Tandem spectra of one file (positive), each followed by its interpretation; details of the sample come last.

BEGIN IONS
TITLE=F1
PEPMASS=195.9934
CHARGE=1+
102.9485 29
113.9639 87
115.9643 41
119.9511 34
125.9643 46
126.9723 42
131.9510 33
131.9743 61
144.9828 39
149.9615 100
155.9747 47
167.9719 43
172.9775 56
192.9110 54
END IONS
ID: Likely inorganic or metal-containing ion. Eluted at 11.0 min.

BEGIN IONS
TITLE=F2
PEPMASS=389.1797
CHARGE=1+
83.0497 10 C5H7O+
111.0443 16 C6H7O2+
127.0753 5 C7H11O2+
129.0547 7 C6H9O3+
149.0234 56 C8H5O3+
155.0702 100
156.0737 11
167.0336 5 C8H7O4+
173.0809 32 C8H13O4+
174.0843 5
217.1071 17 C10H17O5+
261.1322 5 C12H21O6+
345.1319 4
389.1801 37 precursor
END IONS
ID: [M+H]+ of C18H28O9; best candidate, uncertain: 1,4,7,14,17-pentaoxacyclotricosane-8,13,18,23-tetrone, O=C1CCCCC(=O)OCCOC(=O)CCCCC(=O)OCCOCCO1. Eluted at 10.7 min.
Possible structures for C18H28O9 [M+H]+ (probability): 1,4,7,14,17-pentaoxacyclotricosane-8,13,18,23-tetrone, O=C1CCCCC(=O)OCCOC(=O)CCCCC(=O)OCCOCCO1: 65% | something else: 35%

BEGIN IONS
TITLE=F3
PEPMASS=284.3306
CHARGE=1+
80.9484 1
99.0808 3
102.1281 3 C6H16N+
172.2058 2 C11H26N+
184.2057 1
186.2215 28 C12H28N+
187.2248 4
198.2201 1
200.2369 1
228.2678 1
233.8997 1
261.8953 1
284.3307 100 precursor
END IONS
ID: Ion formula probably C19H42N+. Eluted at 10.8 min.

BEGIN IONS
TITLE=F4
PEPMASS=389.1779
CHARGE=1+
83.0497 8 C5H7O+
101.0602 4
111.0443 13 C6H7O2+
127.0755 5 C7H11O2+
129.0548 6 C6H9O3+
149.0233 57 C8H5O3+
155.0702 100
156.0736 10
167.0339 6 C8H7O4+
173.0808 30 C8H13O4+
174.0843 4
217.1069 18 C10H17O5+
261.1330 4 C12H21O6+
389.1801 42 precursor
END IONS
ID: [M+H]+ of C18H28O9; best candidate, uncertain: 1,4,7,14,17-pentaoxacyclotricosane-8,13,18,23-tetrone, O=C1CCCCC(=O)OCCOC(=O)CCCCC(=O)OCCOCCO1. Eluted at 10.6 min.
Possible structures for C18H28O9 [M+H]+ (probability): 1,4,7,14,17-pentaoxacyclotricosane-8,13,18,23-tetrone, O=C1CCCCC(=O)OCCOC(=O)CCCCC(=O)OCCOCCO1: 65% | something else: 35%

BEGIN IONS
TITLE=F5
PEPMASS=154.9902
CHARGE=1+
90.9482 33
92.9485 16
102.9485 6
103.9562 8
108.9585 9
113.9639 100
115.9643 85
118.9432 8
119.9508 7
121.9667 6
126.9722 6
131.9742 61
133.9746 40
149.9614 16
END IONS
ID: Likely inorganic or metal-containing ion. Eluted at 10.9 min.

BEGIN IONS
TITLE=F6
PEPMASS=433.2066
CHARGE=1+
83.0497 8 C5H7O+
101.0600 2
111.0443 15 C6H7O2+
113.0599 2
127.0754 5 C7H11O2+
129.0547 5 C6H9O3+
155.0702 100
156.0735 10
173.0808 20 C8H13O4+
217.1069 15 C10H17O5+
261.1330 2
389.1802 8 C18H29O9+
390.1837 2
433.2065 32 precursor
END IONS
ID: [M+H]+ of C20H32O10; best candidate, uncertain: 1,4,7,14,17,20-hexaoxacyclohexacosane-8,13,21,26-tetrone, O=C1CCCCC(=O)OCCOCCOC(=O)CCCCC(=O)OCCOCCO1. Class: Carboxylic acids and derivatives. Eluted at 10.7 min.
Possible structures for C20H32O10 [M+H]+ (probability): 1,4,7,14,17,20-hexaoxacyclohexacosane-8,13,21,26-tetrone, O=C1CCCCC(=O)OCCOCCOC(=O)CCCCC(=O)OCCOCCO1: 67% | something else: 33%

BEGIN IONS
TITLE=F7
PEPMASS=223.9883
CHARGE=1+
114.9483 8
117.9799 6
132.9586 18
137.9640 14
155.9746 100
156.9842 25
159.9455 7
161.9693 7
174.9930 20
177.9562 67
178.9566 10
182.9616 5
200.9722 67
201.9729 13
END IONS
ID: Likely inorganic or metal-containing ion. Eluted at 10.9 min.

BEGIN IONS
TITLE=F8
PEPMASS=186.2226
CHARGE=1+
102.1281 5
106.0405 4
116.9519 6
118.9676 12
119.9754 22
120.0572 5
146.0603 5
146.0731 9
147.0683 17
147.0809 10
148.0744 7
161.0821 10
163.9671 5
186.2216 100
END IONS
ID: Ion formula probably C12H28N+. May be an in-source fragment. Eluted at 10.6 min.

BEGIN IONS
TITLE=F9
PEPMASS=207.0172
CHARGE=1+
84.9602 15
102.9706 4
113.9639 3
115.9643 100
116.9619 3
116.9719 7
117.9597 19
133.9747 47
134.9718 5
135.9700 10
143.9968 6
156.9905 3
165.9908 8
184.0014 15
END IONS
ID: Likely inorganic or metal-containing ion. Eluted at 11.0 min.

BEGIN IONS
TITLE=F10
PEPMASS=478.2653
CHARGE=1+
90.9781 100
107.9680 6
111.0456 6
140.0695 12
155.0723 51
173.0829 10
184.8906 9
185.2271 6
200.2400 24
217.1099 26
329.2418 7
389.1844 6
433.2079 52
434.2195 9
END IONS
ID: Losses from the precursor: C2H7N to 433.2079. Fragments with one fitting formula: 111.0456 C6H7O2+. Formula: undetermined. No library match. Eluted at 10.8 min.

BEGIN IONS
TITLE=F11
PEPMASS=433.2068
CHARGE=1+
83.0496 7 C5H7O+
111.0443 15 C6H7O2+
113.0598 3
127.0754 5 C7H11O2+
129.0546 4
155.0701 100
156.0735 10
173.0807 22 C8H13O4+
174.0840 2
199.0963 2
217.1068 15 C10H17O5+
261.1328 2
389.1801 8 C18H29O9+
433.2064 32 precursor
END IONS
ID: [M+H]+ of C20H32O10; best candidate, uncertain: 1,4,7,14,17,20-hexaoxacyclohexacosane-8,13,21,26-tetrone, O=C1CCCCC(=O)OCCOCCOC(=O)CCCCC(=O)OCCOCCO1. Class: Carboxylic acids and derivatives. Eluted at 10.9 min.
Possible structures for C20H32O10 [M+H]+ (probability): 1,4,7,14,17,20-hexaoxacyclohexacosane-8,13,21,26-tetrone, O=C1CCCCC(=O)OCCOCCOC(=O)CCCCC(=O)OCCOCCO1: 67% | something else: 33%

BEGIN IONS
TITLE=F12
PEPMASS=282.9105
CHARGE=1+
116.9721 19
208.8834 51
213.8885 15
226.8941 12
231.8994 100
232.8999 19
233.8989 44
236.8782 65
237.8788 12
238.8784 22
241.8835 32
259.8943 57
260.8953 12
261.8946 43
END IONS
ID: Likely inorganic or metal-containing ion. Eluted at 11.0 min.

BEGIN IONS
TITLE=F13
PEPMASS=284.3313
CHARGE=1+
99.0809 3
102.1282 3 C6H16N+
110.0727 1
116.9735 2
137.0838 1
161.0843 1
172.2060 2 C11H26N+
186.2216 25 C12H28N+
187.2254 4
202.1118 1
233.8997 4
238.8818 1
261.8948 4
284.3307 100 precursor
END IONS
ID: Ion formula probably C19H42N+. This scan alone may not settle the call. Eluted at 10.7 min.

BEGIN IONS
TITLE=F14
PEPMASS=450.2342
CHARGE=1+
83.0496 6 C5H7O+
111.0443 12 C6H7O2+
127.0755 4
129.0547 4 C6H9O3+
155.0702 100
156.0736 10
173.0807 22 C8H13O4+
217.1069 17 C10H17O5+
261.1331 3
389.1801 11 C18H29O9+
390.1829 3
433.2065 85 C20H33O10+
434.2099 24
435.2125 4
END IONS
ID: [M+NH4]+ of C20H32O10, probably 1,4,7,14,17,20-hexaoxacyclohexacosane-8,13,21,26-tetrone, O=C1CCCCC(=O)OCCOCCOC(=O)CCCCC(=O)OCCOCCO1. Eluted at 10.9 min.
Possible structures for C20H32O10 [M+NH4]+ (probability): 1,4,7,14,17,20-hexaoxacyclohexacosane-8,13,21,26-tetrone, O=C1CCCCC(=O)OCCOCCOC(=O)CCCCC(=O)OCCOCCO1: 74% | something else: 26%

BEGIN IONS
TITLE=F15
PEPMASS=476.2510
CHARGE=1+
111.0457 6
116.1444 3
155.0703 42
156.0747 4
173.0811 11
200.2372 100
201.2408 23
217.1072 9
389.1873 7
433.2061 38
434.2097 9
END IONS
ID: Fragments with one fitting formula: 111.0457 C6H7O2+. Tentative formulas, best first: C22H38NO10+ (70% of fragment height). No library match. Eluted at 10.8 min.

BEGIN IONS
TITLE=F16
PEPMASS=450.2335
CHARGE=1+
83.0497 5 C5H7O+
111.0443 12 C6H7O2+
127.0753 3
129.0546 4
155.0702 100
156.0736 10
173.0807 21 C8H13O4+
217.1069 17 C10H17O5+
261.1331 3
389.1801 10 C18H29O9+
390.1832 3
433.2065 78 C20H33O10+
434.2099 23
435.2118 3
END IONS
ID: [M+NH4]+ of C20H32O10, probably 1,4,7,14,17,20-hexaoxacyclohexacosane-8,13,21,26-tetrone, O=C1CCCCC(=O)OCCOCCOC(=O)CCCCC(=O)OCCOCCO1. Class: Carboxylic acids and derivatives. Eluted at 11.0 min.
Possible structures for C20H32O10 [M+NH4]+ (probability): 1,4,7,14,17,20-hexaoxacyclohexacosane-8,13,21,26-tetrone, O=C1CCCCC(=O)OCCOCCOC(=O)CCCCC(=O)OCCOCCO1: 74% | something else: 26%

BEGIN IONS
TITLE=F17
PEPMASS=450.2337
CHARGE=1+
83.0497 5 C5H7O+
111.0444 12 C6H7O2+
127.0755 3
129.0548 3
155.0702 100
156.0737 10
173.0808 22 C8H13O4+
217.1069 17 C10H17O5+
345.1536 2
389.1806 9 C18H29O9+
390.1846 3
433.2066 77 C20H33O10+
434.2101 23
435.2119 3
END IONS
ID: [M+NH4]+ of C20H32O10, probably 1,4,7,14,17,20-hexaoxacyclohexacosane-8,13,21,26-tetrone, O=C1CCCCC(=O)OCCOCCOC(=O)CCCCC(=O)OCCOCCO1. Class: Carboxylic acids and derivatives. Eluted at 10.7 min.
Possible structures for C20H32O10 [M+NH4]+ (probability): 1,4,7,14,17,20-hexaoxacyclohexacosane-8,13,21,26-tetrone, O=C1CCCCC(=O)OCCOCCOC(=O)CCCCC(=O)OCCOCCO1: 74% | something else: 26%

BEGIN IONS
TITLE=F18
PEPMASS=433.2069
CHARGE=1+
83.0497 6 C5H7O+
111.0443 14 C6H7O2+
127.0754 5 C7H11O2+
129.0547 4 C6H9O3+
155.0702 100
156.0735 11
173.0808 21 C8H13O4+
174.0842 2
217.1069 16 C10H17O5+
218.1100 2
261.1330 2
345.1545 2
389.1803 8 C18H29O9+
433.2065 34 precursor
END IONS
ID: [M+H]+ of C20H32O10; best candidate, uncertain: 1,4,7,14,17,20-hexaoxacyclohexacosane-8,13,21,26-tetrone, O=C1CCCCC(=O)OCCOCCOC(=O)CCCCC(=O)OCCOCCO1. Class: Carboxylic acids and derivatives. Eluted at 10.6 min.
Possible structures for C20H32O10 [M+H]+ (probability): 1,4,7,14,17,20-hexaoxacyclohexacosane-8,13,21,26-tetrone, O=C1CCCCC(=O)OCCOCCOC(=O)CCCCC(=O)OCCOCCO1: 67% | something else: 33%

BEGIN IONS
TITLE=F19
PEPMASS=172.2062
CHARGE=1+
83.0860 4 C6H11+
88.1126 6 C5H14N+
92.0374 2
100.1123 1
101.0602 1
111.0443 1
114.0917 1
116.1436 5 C7H18N+
128.1434 23 C8H18N+
129.0547 1
130.1591 1 C8H20N+
133.0635 2
155.0701 1
172.2058 100 precursor
END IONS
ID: Likely formula C11H25N ([M+H]+, ion C11H26N+). Class: Organonitrogen compounds. Eluted at 10.8 min.

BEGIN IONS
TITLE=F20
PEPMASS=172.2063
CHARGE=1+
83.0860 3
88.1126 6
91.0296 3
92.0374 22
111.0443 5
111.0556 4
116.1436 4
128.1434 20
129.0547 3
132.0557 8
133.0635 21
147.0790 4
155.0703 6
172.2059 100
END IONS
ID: Ion formula probably C11H26N+. This scan alone may not settle the call. Eluted at 10.7 min.

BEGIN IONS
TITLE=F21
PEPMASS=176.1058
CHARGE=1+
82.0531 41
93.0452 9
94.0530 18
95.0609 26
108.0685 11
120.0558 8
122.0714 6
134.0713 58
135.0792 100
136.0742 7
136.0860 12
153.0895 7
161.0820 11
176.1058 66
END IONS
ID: Ion formula probably C11H14NO+. This scan alone may not settle the call. Eluted at 10.7 min.

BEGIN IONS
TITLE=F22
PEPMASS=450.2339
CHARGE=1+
83.0497 4
111.0443 11 C6H7O2+
127.0754 3
129.0547 4 C6H9O3+
155.0702 100
156.0735 10
173.0807 23 C8H13O4+
174.0843 3
217.1069 17 C10H17O5+
261.1331 3
345.1535 3
389.1807 10 C18H29O9+
433.2066 77 C20H33O10+
434.2100 21
END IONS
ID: [M+NH4]+ of C20H32O10, probably 1,4,7,14,17,20-hexaoxacyclohexacosane-8,13,21,26-tetrone, O=C1CCCCC(=O)OCCOCCOC(=O)CCCCC(=O)OCCOCCO1. Class: Carboxylic acids and derivatives. Eluted at 10.6 min.
Possible structures for C20H32O10 [M+NH4]+ (probability): 1,4,7,14,17,20-hexaoxacyclohexacosane-8,13,21,26-tetrone, O=C1CCCCC(=O)OCCOCCOC(=O)CCCCC(=O)OCCOCCO1: 74% | something else: 26%

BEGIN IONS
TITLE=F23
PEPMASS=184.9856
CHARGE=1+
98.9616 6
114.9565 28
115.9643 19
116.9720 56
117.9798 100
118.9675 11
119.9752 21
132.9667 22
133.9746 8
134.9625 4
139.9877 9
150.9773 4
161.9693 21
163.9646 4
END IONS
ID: Likely inorganic or metal-containing ion. Eluted at 10.9 min.

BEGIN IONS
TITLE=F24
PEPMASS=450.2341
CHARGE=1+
83.0497 4
111.0443 12 C6H7O2+
127.0755 3
129.0545 4
155.0702 100
156.0736 9
173.0807 23 C8H13O4+
217.1068 18 C10H17O5+
261.1329 3
389.1801 11 C18H29O9+
390.1830 3
433.2065 80 C20H33O10+
434.2099 23
435.2109 3
END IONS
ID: [M+NH4]+ of C20H32O10, probably 1,4,7,14,17,20-hexaoxacyclohexacosane-8,13,21,26-tetrone, O=C1CCCCC(=O)OCCOCCOC(=O)CCCCC(=O)OCCOCCO1. Class: Carboxylic acids and derivatives. Eluted at 10.8 min.
Possible structures for C20H32O10 [M+NH4]+ (probability): 1,4,7,14,17,20-hexaoxacyclohexacosane-8,13,21,26-tetrone, O=C1CCCCC(=O)OCCOCCOC(=O)CCCCC(=O)OCCOCCO1: 74% | something else: 26%

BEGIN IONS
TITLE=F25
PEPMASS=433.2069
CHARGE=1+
83.0497 7 C5H7O+
111.0443 15 C6H7O2+
127.0754 5 C7H11O2+
129.0547 4 C6H9O3+
155.0701 100
156.0735 10
173.0807 21 C8H13O4+
174.0842 2
199.0964 2
217.1069 16 C10H17O5+
218.1102 2
389.1801 7 C18H29O9+
390.1833 2
433.2065 29 precursor
END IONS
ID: [M+H]+ of C20H32O10; best candidate, uncertain: 1,4,7,14,17,20-hexaoxacyclohexacosane-8,13,21,26-tetrone, O=C1CCCCC(=O)OCCOCCOC(=O)CCCCC(=O)OCCOCCO1. Class: Carboxylic acids and derivatives. Eluted at 10.7 min.
Possible structures for C20H32O10 [M+H]+ (probability): 1,4,7,14,17,20-hexaoxacyclohexacosane-8,13,21,26-tetrone, O=C1CCCCC(=O)OCCOCCOC(=O)CCCCC(=O)OCCOCCO1: 67% | something else: 33%

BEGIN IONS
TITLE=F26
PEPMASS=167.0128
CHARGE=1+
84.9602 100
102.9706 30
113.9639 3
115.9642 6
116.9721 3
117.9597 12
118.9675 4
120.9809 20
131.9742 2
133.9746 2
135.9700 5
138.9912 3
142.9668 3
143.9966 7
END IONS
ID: Likely inorganic or metal-containing ion. Eluted at 11.0 min.

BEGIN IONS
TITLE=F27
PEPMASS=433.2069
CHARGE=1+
83.0497 7 C5H7O+
111.0443 15 C6H7O2+
113.0599 3
127.0754 5 C7H11O2+
129.0546 4 C6H9O3+
155.0701 100
156.0735 10
173.0807 22 C8H13O4+
174.0841 2
217.1068 16 C10H17O5+
261.1329 3
389.1801 9 C18H29O9+
390.1835 2
433.2064 35 precursor
END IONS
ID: [M+H]+ of C20H32O10; best candidate, uncertain: 1,4,7,14,17,20-hexaoxacyclohexacosane-8,13,21,26-tetrone, O=C1CCCCC(=O)OCCOCCOC(=O)CCCCC(=O)OCCOCCO1. Class: Carboxylic acids and derivatives. Eluted at 11.0 min.
Possible structures for C20H32O10 [M+H]+ (probability): 1,4,7,14,17,20-hexaoxacyclohexacosane-8,13,21,26-tetrone, O=C1CCCCC(=O)OCCOCCOC(=O)CCCCC(=O)OCCOCCO1: 67% | something else: 33%

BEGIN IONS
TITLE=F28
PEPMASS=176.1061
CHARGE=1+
82.0531 40
94.0530 18
95.0609 37
119.0494 44 C8H7O+
122.0715 15
129.1469 16
134.0713 69
135.0681 34
135.0805 100 C9H11O+
136.0757 26 C8H10NO+
136.0883 45
137.0837 18
149.0819 15
176.1076 66 precursor
END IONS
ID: Ion formula probably C11H14NO+. This scan alone may not settle the call. Eluted at 10.8 min.

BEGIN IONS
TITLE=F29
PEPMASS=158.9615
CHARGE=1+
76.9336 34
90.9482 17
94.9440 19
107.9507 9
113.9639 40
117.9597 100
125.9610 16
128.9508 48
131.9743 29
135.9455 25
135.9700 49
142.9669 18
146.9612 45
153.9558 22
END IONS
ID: Likely inorganic or metal-containing ion. Eluted at 11.0 min.

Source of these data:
Species: Homo sapiens
Instrument: Q Exactive
Study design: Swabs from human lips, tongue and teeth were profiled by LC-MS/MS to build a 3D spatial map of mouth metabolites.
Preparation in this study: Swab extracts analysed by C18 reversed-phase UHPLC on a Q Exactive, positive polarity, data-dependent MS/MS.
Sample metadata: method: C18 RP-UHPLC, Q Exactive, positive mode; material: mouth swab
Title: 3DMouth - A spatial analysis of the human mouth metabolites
